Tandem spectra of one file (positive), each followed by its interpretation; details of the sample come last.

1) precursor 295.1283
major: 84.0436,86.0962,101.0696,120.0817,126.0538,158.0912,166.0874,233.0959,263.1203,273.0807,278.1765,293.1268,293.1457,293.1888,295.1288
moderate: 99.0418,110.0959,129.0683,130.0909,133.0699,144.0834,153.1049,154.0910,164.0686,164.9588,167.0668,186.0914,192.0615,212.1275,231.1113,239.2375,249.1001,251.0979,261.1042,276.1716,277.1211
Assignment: Neutral losses: CH2O2 + H2O to 231.1113. Best ion formula, uncertain: C14H19N2O5+. RT = 2.0 min

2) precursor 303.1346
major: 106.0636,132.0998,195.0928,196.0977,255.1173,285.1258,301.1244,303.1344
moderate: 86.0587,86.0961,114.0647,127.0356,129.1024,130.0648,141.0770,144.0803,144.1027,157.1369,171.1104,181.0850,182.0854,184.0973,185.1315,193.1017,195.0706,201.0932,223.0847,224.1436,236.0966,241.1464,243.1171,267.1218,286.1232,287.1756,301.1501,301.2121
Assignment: Best ion formula, uncertain: C16H19N2O4+. The call may need more than this one scan. RT = 2.2 min

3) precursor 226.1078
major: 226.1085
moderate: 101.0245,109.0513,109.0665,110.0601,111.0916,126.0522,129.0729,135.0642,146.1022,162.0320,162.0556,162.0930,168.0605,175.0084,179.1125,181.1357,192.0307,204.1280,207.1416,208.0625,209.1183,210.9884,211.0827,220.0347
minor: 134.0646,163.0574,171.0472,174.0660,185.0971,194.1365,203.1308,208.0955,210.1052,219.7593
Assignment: Best ion formula, uncertain: C11H16NO4+. RT = 2.1 min

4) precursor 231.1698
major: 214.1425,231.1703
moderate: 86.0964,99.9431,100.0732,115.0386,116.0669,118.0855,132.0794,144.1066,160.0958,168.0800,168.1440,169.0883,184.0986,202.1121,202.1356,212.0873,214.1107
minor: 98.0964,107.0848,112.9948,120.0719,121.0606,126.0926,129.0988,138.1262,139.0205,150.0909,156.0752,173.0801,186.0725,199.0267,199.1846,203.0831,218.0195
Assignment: Neutral losses: NH3 to 214.1425. Best ion formula, uncertain: C11H23N2O3+. RT = 2.0 min

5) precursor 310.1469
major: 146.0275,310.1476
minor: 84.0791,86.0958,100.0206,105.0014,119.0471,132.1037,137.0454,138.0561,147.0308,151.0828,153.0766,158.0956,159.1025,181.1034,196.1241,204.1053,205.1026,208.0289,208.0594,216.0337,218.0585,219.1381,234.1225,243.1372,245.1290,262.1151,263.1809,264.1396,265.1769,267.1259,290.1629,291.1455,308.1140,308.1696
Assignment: C16H24NO3S+; most likely C16H23NO3S as [M+H]+. No structure assigned. A better scan would help confirm this. RT = 2.1 min

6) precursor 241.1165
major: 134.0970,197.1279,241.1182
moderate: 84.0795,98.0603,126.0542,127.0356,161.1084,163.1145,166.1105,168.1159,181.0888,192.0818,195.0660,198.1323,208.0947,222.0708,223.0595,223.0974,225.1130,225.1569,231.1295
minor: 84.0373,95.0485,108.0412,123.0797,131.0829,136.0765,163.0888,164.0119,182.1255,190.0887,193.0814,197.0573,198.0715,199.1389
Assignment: By mass alone: 98.0603 C5H8NO+. No confident formula. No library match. RT = 2.0 min

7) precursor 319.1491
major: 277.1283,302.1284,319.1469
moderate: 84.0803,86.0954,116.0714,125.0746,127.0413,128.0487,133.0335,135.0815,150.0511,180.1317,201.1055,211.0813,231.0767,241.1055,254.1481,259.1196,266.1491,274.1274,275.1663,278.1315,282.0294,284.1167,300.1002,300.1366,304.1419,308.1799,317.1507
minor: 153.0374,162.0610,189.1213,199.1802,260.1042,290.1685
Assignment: Neutral losses: CH3NO to 274.1274. By mass alone: 84.0803 C5H10N+. No confident formula. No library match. RT = 2.0 min

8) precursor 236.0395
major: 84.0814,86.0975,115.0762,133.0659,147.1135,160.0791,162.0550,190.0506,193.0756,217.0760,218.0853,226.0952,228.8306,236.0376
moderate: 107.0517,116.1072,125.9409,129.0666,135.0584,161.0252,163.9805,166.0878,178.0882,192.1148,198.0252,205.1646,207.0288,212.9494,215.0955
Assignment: No confident formula. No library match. RT = 2.1 min

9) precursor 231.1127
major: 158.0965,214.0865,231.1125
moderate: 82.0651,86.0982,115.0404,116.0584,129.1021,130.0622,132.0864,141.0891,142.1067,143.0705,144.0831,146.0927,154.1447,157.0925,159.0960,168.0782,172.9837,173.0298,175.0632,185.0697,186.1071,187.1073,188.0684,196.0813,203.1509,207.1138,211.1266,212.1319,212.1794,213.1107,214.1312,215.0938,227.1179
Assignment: Neutral losses: NH3 to 214.0865. Likely Tetrahydroharman-3-carboxylic acid, CC1NC(C(=O)O)Cc2c1[nH]c1ccccc21 or a close isomer (C13H14N2O2, [M+H]+). RT = 2.2 min.
Ranked candidates for C13H14N2O2 [M+H]+: Tetrahydroharman-3-carboxylic acid, CC1NC(C(=O)O)Cc2c1[nH]c1ccccc21 (43%); not listed (57%)

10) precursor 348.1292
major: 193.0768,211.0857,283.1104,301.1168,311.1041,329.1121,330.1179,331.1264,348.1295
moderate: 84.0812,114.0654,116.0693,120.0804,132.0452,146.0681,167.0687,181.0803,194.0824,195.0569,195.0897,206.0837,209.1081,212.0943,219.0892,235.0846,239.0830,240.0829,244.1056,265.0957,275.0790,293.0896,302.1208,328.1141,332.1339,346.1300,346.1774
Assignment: Neutral losses: H2O to 330.1179. By mass alone: 120.0804 C8H10N+, 114.0654 C4H8N3O+, 84.0812 C5H10N+. No confident formula. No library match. RT = 2.2 min

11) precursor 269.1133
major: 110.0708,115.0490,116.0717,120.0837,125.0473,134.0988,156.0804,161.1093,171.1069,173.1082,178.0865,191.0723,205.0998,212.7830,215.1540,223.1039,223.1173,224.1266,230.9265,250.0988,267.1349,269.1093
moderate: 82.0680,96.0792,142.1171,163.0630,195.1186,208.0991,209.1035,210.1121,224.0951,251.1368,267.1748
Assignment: By mass alone: 110.0708 C5H8N3+. No confident formula. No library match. RT = 2.1 min

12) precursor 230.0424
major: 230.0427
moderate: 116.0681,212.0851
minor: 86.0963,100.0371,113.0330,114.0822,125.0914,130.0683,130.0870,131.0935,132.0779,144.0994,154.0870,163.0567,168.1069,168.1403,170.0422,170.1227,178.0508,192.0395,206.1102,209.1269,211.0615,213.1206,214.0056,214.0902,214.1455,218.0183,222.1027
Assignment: Ion formula C10H9NNaO4+; adduct and structure open. This ion alone may not settle the call. RT = 2.0 min

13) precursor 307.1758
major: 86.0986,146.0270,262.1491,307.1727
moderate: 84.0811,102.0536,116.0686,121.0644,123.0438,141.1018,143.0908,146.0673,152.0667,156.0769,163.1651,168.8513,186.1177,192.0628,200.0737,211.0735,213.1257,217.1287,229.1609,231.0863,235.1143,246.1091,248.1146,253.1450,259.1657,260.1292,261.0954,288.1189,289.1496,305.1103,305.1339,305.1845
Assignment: By mass alone: 84.0811 C5H10N+. No confident formula. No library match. RT = 2.1 min

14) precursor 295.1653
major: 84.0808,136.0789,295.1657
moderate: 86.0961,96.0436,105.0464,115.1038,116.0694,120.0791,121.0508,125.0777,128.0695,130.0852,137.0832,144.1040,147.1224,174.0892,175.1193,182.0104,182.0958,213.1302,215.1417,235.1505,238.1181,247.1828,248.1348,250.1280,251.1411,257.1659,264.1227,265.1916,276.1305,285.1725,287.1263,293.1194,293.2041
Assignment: Neutral losses: CH5N to 264.1227. Ion formula C15H23N2O4+; adduct and structure open. A better scan would help confirm this. RT = 2.1 min

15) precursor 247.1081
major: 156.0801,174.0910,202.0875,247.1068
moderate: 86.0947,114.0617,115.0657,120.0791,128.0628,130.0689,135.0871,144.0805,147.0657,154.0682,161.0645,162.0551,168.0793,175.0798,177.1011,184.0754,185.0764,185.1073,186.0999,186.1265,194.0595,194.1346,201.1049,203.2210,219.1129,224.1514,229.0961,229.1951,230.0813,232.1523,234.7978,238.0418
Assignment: Neutral losses: NH3 to 230.0813, CO to 219.1129, CH3NO to 202.0875. Best ion formula, uncertain: C13H15N2O3+. RT = 2.0 min

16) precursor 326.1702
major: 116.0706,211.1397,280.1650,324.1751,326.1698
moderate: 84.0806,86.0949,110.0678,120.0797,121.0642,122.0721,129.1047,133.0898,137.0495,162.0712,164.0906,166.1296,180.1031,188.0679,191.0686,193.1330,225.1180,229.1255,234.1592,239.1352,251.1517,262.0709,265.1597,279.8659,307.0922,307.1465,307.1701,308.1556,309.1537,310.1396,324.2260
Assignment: Neutral losses: CH2O2 to 280.1650. Best ion formula, uncertain: C15H24N3O5+. The call may need more than this one scan. RT = 2.1 min

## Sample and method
Source: Mus musculus
MS platform: maXis
Preparation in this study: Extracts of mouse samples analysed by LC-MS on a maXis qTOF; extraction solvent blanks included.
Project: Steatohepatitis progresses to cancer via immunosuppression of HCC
